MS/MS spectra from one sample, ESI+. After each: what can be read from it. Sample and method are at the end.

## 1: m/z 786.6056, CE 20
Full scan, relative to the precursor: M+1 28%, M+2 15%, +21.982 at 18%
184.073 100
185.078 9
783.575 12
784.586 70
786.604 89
Composition C44H85NO8P+; not identified further. Class: Glycerophospholipids. This scan alone may not settle the call. Estimated probability 0.92. tR 6.2 min.
Assigned peaks: 184.073 = C5H15NO4P+; 786.604 = C44H85NO8P+ (precursor)

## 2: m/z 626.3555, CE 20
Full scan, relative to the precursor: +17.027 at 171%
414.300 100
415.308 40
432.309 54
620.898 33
C32H52NO11+; most likely C32H51NO11 as [M+H]+. No structure assigned. Class: Steroids and steroid derivatives. Estimated probability 0.70. tR 6.9 min.
Assigned peaks: 414.300 = C26H40NO3+; 415.308 = C23H43O6+
Structure candidates for C32H51NO11 [M+H]+, most likely first: 0.29 Glycochenodeoxycholic acid 3-glucuronide, CC(CCC(=O)NCC(=O)O)C1CCC2C3C(O)CC4CC(OC5OC(C(=O)O)C(O)C(O)C5O)CCC4(C)C3CCC12C; 0.04 CC(CCC(=O)NCC(=O)O)C1CCC2C3CCC4CC(OC5OC(C(=O)O)C(O)C(O)C5O)CCC4(C)C3CC(O)C12C (in silico); 0.67 something else

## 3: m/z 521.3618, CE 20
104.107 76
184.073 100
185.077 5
Fragments with one fitting formula: 104.107 C5H14NO+. Ranked ion formulas (unconfirmed): C26H53N2O6S+, score 0.14. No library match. tR 6.7 min.

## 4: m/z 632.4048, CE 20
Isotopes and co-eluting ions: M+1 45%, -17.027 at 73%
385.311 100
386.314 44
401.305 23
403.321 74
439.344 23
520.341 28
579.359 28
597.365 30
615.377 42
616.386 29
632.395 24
Neutral losses: NH3 to 615.377. Ranked ion formulas (unconfirmed): C36H55N3NaO5+, score 0.11. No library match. tR 6.2 min.

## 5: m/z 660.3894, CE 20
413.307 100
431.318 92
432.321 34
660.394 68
C33H58NO12+; most likely C33H54O12 as [M+NH4]+. No structure assigned. tR 6.6 min.

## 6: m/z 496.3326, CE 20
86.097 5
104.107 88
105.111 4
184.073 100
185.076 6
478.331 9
Fragments with one fitting formula: 104.107 C5H14NO+, 86.097 C5H12N+. No confident formula. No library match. tR 7.2 min.

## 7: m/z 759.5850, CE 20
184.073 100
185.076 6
A weak lead: SM 40:6;O2, C45H81N2O6P, [M+H-H2O]+. Estimated probability 0.68. tR 6.4 min.
Assigned peaks: 184.073 = C5H15NO4P+

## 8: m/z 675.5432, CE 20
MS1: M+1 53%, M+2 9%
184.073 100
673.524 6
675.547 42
C37H76N2O6P+; most likely C37H75N2O6P as [M+H]+. No structure assigned. Estimated probability 0.73. tR 7.0 min.
Assigned peaks: 184.073 = C5H15NO4P+; 675.547 = C37H76N2O6P+ (precursor)

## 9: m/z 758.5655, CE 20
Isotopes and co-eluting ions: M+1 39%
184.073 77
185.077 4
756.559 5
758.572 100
Probably PC 34:2, C42H80NO8P, as [M+H]+. This scan alone may not settle the call. Estimated probability 0.89. tR 6.8 min.
Assigned peaks: 184.073 = C5H15NO4P+; 758.572 = C42H81NO8P+ (precursor)

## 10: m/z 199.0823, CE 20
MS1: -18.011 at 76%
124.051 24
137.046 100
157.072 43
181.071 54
[M+H]+ of C7H10N4O3; best candidate, uncertain: 5-Acetylamino-6-amino-3-methyluracil, CC(=O)Nc1c(N)[nH]c(=O)n(C)c1=O. Estimated probability 0.58. tR 7.2 min.
Assigned peaks: 124.051 = C5H6N3O+; 137.046 = C5H5N4O+; 157.072 = C5H9N4O2+; 181.071 = C7H9N4O2+
Structure candidates for C7H10N4O3 [M+H]+, most likely first: 0.58 5-Acetylamino-6-amino-3-methyluracil, CC(=O)Nc1c(N)[nH]c(=O)n(C)c1=O; 0.06 6-amino-5[N-methylformylamino]-1-methyluracil, CC(=O)Nc1c(O)nc(=O)n(C)c1N; 0.36 something else

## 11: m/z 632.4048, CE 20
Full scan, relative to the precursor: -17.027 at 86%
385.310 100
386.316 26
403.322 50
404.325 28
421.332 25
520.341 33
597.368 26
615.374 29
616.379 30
Best ion formula, uncertain: C32H58NO11+. This ion alone may not settle the call. Estimated probability 0.75. tR 6.0 min.
Assigned peaks: 386.316 = C26H42O2+•; 403.322 = C26H43O3+; 421.332 = C26H45O4+; 520.341 = C30H48O7+•; 597.368 = C32H53O10+; 615.374 = C32H55O11+; 616.379 = C32H56O11+•

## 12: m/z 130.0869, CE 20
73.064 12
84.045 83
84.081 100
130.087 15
C6H12NO2+; most likely C6H11NO2 as [M+H]+. No structure assigned. Estimated probability 0.73. The spectrum may be mixed. tR 7.9 min.
Assigned peaks: 73.064 = C4H9O+; 84.045 = C4H6NO+; 84.081 = C5H10N+; 130.087 = C6H12NO2+ (precursor)
Structure candidates for C6H11NO2 [M+H]+, most likely first: 0.11 cycloleucine, NC1(C(=O)O)CCCC1; 0.05 Isonipecotic acid, O=C(O)C1CCNCC1; 0.03 Pipecolic acid, O=C(O)C1CCCCN1; 0.81 something else

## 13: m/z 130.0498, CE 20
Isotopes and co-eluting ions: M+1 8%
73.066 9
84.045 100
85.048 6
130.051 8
C5H8NO3+; most likely C5H7NO3 as [M+H]+. No structure assigned. Estimated probability 0.77. tR 7.5 min.
Assigned peaks: 84.045 = C4H6NO+; 130.051 = C5H8NO3+ (precursor)
Structure candidates for C5H7NO3 [M+H]+, most likely first: 0.16 Pyroglutamic acid, O=C1CCC(C(=O)O)N1; 0.03 4-Oxoproline, O=C1CNC(C(=O)O)C1; 0.81 something else

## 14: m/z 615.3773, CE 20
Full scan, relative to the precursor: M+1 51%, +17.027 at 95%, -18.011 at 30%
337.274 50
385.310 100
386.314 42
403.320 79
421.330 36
C32H55O11+; most likely C32H54O11 as [M+H]+. No structure assigned. Class: Steroids and steroid derivatives. This scan alone may not settle the call. Estimated probability 0.87. tR 6.0 min.
Assigned peaks: 337.274 = C21H37O3+; 385.310 = C26H41O2+; 403.320 = C26H43O3+; 421.330 = C26H45O4+

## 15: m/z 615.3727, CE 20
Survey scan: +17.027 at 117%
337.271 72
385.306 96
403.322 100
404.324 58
Composition C32H55O11+; not identified further. This scan alone may not settle the call. tR 6.0 min.

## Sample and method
Organism: Homo sapiens
Acquired on: Bruker Impact II QqTOF
Study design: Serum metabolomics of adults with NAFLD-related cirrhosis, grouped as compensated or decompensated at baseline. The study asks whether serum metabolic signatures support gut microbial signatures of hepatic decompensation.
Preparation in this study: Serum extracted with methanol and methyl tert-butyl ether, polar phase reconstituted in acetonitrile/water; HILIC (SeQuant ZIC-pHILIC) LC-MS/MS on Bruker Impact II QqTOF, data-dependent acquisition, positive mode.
Sample: method: HILIC; SeQuant ZIC-pHILIC Column; Bruker Impact II QqTOF; material: serum; clinical group: decompensated NAFLD-related cirrhosis
Data set: Cirrhosis-related metabolomics study
